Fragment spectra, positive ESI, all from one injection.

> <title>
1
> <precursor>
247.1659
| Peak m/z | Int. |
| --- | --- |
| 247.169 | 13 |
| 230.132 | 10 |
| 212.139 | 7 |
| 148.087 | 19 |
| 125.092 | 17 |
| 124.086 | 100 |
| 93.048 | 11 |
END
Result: Best ion formula, uncertain: C12H19N6+. A better scan would help confirm this. (p = 0.80). RT = 6.7 min.
Peaks: 148.087 C8H10N3+; 124.086 C6H10N3+

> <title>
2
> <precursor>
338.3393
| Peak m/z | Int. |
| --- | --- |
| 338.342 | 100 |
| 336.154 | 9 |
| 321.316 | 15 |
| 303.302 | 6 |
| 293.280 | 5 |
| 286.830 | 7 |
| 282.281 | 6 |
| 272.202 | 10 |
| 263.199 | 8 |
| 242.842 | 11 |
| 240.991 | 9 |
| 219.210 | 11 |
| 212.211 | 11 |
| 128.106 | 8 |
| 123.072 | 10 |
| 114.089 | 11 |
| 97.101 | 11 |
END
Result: Best ion formula, uncertain: C22H44NO+. A better scan would help confirm this. RT = 7.1 min

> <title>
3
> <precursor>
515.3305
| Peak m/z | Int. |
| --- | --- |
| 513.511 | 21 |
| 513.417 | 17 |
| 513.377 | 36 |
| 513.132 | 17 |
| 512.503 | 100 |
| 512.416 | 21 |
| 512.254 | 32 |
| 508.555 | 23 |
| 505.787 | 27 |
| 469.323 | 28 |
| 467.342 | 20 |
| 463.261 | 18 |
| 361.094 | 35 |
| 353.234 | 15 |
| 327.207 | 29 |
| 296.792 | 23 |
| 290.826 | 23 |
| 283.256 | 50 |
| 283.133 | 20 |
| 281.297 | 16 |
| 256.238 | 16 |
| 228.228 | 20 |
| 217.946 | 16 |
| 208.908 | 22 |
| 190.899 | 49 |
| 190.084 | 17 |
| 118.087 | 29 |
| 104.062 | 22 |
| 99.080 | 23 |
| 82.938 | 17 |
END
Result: Losses from the precursor: CH2O2 to 469.323. Small ions: 118.087 C5H12NO2+. No confident formula. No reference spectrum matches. RT = 9.6 min

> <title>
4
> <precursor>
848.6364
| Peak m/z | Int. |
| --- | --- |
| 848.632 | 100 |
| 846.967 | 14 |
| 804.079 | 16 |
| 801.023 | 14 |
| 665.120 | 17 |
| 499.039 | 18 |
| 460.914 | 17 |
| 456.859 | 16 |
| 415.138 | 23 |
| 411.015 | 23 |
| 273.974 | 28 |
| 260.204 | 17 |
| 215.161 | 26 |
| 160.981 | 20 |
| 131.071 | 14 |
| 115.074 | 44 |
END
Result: Best ion formula, uncertain: C42H90NO15+. A better scan would help confirm this. RT = 6.1 min

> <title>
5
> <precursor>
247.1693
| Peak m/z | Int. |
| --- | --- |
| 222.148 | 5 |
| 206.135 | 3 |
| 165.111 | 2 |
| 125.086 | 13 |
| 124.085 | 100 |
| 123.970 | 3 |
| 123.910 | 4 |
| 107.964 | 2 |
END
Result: Best ion formula, uncertain: C16H23O2+. A better scan would help confirm this. Some main peaks are unassigned, so the spectrum may be mixed. RT = 7.5 min

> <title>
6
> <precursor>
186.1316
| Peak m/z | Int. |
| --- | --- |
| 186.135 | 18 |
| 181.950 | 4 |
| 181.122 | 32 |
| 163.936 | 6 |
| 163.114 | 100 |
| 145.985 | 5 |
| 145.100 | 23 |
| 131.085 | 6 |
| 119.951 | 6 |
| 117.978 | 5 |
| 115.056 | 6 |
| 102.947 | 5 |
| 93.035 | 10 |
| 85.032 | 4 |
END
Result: No confident formula. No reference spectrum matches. RT = 3.7 min

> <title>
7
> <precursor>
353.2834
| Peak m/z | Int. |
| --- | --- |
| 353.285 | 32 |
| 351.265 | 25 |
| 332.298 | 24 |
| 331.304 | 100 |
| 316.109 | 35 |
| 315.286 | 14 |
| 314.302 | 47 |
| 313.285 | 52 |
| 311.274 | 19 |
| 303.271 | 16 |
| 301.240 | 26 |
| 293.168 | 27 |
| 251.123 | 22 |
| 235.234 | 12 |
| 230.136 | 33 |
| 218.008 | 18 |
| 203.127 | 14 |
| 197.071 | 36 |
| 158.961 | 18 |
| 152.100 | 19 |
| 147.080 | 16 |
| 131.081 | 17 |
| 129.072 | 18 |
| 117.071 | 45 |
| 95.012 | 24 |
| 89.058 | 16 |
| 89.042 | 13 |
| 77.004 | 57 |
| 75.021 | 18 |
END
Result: Losses from the precursor: C2H2O to 311.274. Small ions: 131.081 C5H11N2O2+. No confident formula. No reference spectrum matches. RT = 6.9 min

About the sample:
MS platform: maXis
Study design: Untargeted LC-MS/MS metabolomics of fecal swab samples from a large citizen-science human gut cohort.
Run type: blank
Title: AmericanGut3K dataset
